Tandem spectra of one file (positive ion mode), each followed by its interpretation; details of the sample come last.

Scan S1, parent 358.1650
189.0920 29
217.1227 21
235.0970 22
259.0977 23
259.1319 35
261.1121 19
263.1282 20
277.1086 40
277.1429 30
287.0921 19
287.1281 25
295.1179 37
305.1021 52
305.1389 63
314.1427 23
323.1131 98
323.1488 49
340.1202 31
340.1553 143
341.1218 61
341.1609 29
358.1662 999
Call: Likely metal adduct ion. (p = 0.54). tR 3.9 min.

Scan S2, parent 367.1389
121.0763 211
135.0811 183
157.1011 182 C12H13+
173.0959 275 C12H13O+
187.1118 188 C13H15O+
201.0914 203 C13H13O2+
215.1062 306 C14H15O2+
229.0851 200
231.1516 331
241.1225 244 C16H17O2+
243.1012 313 C15H15O3+
257.1172 275 C16H17O3+
285.1126 252 C17H17O4+ loss of CH6O4
291.1700 460
303.1239 326 C17H19O5+ loss of CH2O2 + H2O
323.1967 360
331.1182 296 C18H19O6+ loss of 2 H2O
331.1566 234
349.1302 489
349.1759 198
350.1231 215
367.1371 999 C18H23O8+ precursor
Call: Tentative composition C18H23O8+. (p = 0.60). tR 4.0 min.

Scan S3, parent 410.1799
227.1065 261 C15H15O2+
241.1225 318 C16H17O2+
264.1704 280
283.1324 333 C18H19O3+
287.1273 303 C17H19O4+
301.1065 260
308.1597 307
311.1281 435 C19H19O4+ loss of CH9NO4
329.1026 265 C18H17O6+ loss of C2H11NO2
329.1389 570 C19H21O5+ loss of CH7NO3
339.1230 261 C20H19O5+ loss of H9NO3
347.1140 335 C18H19O7+ loss of C2H9NO
347.1494 402 C19H23O6+ loss of CH5NO2
357.1334 599 C20H21O6+ loss of 2 H2O + NH3
374.1246 290
374.1656 356
375.0991 537
375.1465 999
392.1287 390
392.1730 410
393.1168 430
393.1609 712
Call: Composition C20H28NO8+; not identified further. (p = 1.00). tR 4.0 min.

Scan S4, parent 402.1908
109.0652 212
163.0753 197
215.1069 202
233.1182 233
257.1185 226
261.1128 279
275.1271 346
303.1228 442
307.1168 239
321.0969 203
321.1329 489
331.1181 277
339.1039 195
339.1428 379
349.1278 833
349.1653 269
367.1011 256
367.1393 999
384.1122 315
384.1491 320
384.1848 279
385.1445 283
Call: Small ions: 109.0652 C7H9O+. tR 4.0 min.

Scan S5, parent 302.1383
158.0962 17 C11H12N+
181.0648 40 C13H9O+
186.0918 29 C12H12NO+
196.0761 31 C13H10NO+
204.1020 58 C12H14NO2+ loss of C5H6O2
211.0760 94 C14H11O2+ loss of C3H9NO2
218.1176 17 C13H16NO2+ loss of C4H4O2
226.0851 52
228.1023 18 C14H14NO2+ loss of C3H6O2
242.0798 48
246.1133 24 C14H16NO3+ loss of C3H4O
249.1484 19
252.1023 19 C16H14NO2+ loss of CH6O2
256.0981 23 C15H14NO3+ loss of C2H6O
256.1362 30
257.1297 27
259.1220 17
270.1125 62 C16H16NO3+ loss of CH4O
284.0968 52
284.1320 51
285.1238 17
302.1402 999 C17H20NO4+ precursor
Call: [M+H]+ of C17H19NO4; best candidate, uncertain: Crinamine, COC1C=CC23c4cc5c(cc4CN(CC2O)C3C1)OCO5. (p = 0.57). tR 4.0 min.
Candidates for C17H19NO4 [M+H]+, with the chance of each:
Crinamine, COC1C=CC23c4cc5c(cc4CN(CC2O)C3C1)OCO5, p=0.57
Noroxycodone, COc1ccc2c3c1OC1C(=O)CCC4(O)C(C2)NCCC314, p=0.13
COC1c2cc3c(cc2C24C=CC(O)CC2N1CC4)OCO3, p=0.04
other, p=0.26

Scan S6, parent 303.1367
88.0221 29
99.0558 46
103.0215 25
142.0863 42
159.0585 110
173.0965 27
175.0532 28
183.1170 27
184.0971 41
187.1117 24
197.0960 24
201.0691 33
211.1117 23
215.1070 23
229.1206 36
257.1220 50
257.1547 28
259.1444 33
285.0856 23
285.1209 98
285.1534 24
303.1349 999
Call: Small ions: 142.0863 C7H12NO2+, 99.0558 C4H7N2O+. tR 4.1 min.

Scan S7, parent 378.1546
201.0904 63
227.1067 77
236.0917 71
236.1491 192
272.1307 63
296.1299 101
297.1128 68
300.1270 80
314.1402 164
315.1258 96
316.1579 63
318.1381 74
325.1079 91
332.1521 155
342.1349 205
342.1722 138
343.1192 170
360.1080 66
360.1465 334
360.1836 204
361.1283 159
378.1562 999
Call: Composition C19H24NO7+; not identified further. tR 4.2 min.

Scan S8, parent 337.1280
157.1009 361 C12H13+
159.1165 226 C12H15+
185.0958 471 C13H13O+
187.1116 322 C13H15O+
189.0905 242 C12H13O2+
199.1118 232 C14H15O+
203.1064 442 C13H15O2+
213.0912 269 C14H13O2+
213.1267 233
215.1066 273 C14H15O2+
227.1063 240 C15H15O2+
229.1211 246
231.1016 418 C14H15O3+
245.1162 314
273.1112 349
273.1473 234
291.1245 286
301.1143 270
301.1394 281
319.1202 626
319.1647 297
337.1290 999 C17H21O7+ precursor
Call: Composition C17H21O7+; not identified further. (p = 0.92). tR 4.2 min.

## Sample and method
Source given for the study: environmental samples
Acquired on: Q Exactive
Study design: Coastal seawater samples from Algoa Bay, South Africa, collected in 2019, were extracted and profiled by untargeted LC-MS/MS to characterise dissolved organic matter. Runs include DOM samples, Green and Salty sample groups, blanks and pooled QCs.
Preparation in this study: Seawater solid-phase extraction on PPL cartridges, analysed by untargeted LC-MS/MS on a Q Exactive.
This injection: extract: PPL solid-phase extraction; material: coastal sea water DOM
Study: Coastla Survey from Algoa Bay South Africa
